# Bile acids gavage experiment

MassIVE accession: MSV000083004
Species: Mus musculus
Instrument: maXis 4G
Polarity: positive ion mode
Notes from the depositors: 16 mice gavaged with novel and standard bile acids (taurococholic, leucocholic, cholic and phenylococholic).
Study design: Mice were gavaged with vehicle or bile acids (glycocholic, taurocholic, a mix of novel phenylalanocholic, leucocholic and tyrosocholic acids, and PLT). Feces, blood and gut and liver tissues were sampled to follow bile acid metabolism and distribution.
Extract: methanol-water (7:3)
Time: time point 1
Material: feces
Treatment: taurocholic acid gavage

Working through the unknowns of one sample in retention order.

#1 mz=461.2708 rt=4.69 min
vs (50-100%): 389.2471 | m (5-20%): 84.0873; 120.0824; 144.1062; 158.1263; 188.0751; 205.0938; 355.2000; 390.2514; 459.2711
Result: No confident formula. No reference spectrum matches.

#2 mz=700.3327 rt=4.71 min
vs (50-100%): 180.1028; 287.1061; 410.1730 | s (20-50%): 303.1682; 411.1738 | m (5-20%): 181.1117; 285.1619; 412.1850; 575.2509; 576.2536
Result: Likely formula C35H49N5O8S ([M+H]+, ion C35H50N5O8S+).
Peak assignments: 181.1117 = C5H17N4OS+; 180.1028 = C10H14NO2+
Structure candidates for C35H49N5O8S [M+H]+, most likely first: CCC1=C(C)C(Cc2[nH]c(Cc3[nH]c(CC4NC(=O)C(C)=C4CC)c(C)c3CCC(=O)O)c(CCC(=O)NCCS(=O)(=O)O)c2C)NC1=O (in silico), p=0.06; CCC1=C(C)C(Cc2[nH]c(Cc3[nH]c(CC4NC(=O)C(C)=C4CC)c(C)c3CCC(=O)NCCS(=O)(=O)O)c(CCC(=O)O)c2C)NC1=O (in silico), p=0.05; none of these, p=0.89

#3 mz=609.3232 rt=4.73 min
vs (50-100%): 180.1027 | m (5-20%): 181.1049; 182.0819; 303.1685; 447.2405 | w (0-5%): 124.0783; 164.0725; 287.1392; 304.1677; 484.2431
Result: Likely formula C33H44N4O7 ([M+H]+, ion C33H45N4O7+).
Peak assignments: 182.0819 = C9H12NO3+; 180.1027 = C10H14NO2+
Structure candidates for C33H44N4O7 [M+H]+, most likely first: CCC1=C(C)C(Cc2[nH]c(Cc3[nH]c(CC4NC(=O)C(C)=C4CCO)c(C)c3CCC(=O)O)c(CCC(=O)O)c2C)NC1=O, p=0.30; CC=C1C(=O)NC(Cc2[nH]c(Cc3[nH]c(=CC4NC(=O)C(C)C4CC)c(=CO)c3CCC(=O)O)c(CCC(=O)O)c2C)C1C, p=0.04; CCC1C(=O)NC(Cc2[nH]c(Cc3[nH]c(C=C4NC(=O)C(C)C4CC)c(C)c3CCC(=O)O)c(CCC(=O)O)c2C)C1=CO, p=0.04; none of these, p=0.62

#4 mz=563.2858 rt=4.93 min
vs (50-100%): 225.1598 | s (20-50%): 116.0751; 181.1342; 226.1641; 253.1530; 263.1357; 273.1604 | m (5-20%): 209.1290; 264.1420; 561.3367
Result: Tentative composition C28H43N4O6S+.
Peak assignments: 273.1604 = C16H21N2O2+; 263.1357 = C9H19N4O5+; 225.1598 = C12H21N2O2+; 209.1290 = C11H17N2O2+; 181.1342 = C10H17N2O+

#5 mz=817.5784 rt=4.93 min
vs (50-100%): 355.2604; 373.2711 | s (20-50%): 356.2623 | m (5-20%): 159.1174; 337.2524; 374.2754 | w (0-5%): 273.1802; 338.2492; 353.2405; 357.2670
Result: The ion is C48H81O10+. A better scan would help confirm this.

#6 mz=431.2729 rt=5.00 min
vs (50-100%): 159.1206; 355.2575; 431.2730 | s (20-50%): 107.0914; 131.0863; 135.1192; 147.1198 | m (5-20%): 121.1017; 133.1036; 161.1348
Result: Fragments with one fitting formula: 131.0863 C10H11+, 121.1017 C9H13+. No confident formula. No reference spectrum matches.

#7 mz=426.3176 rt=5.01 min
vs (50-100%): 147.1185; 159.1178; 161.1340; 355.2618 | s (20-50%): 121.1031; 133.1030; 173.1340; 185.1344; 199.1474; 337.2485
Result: The ion is C24H44NO5+. A better scan would help confirm this.

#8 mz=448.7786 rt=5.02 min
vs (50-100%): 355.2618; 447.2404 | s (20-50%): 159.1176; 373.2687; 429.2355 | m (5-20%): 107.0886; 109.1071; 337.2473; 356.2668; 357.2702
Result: Fragments with one fitting formula: 159.1176 C12H15+. No confident formula. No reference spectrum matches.
